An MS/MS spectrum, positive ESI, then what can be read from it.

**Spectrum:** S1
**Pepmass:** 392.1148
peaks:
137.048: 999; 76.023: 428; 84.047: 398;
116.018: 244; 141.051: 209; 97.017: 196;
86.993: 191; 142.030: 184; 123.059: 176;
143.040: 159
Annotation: Formula: undetermined. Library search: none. Observed at 0.7 min.

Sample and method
MS platform: maXis
Study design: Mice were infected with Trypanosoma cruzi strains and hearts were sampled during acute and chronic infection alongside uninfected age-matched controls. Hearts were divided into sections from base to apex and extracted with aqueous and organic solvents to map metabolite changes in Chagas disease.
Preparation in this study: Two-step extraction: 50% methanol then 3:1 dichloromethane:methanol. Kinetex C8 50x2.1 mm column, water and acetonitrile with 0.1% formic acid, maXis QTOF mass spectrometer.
Run type: pooled QC
Study: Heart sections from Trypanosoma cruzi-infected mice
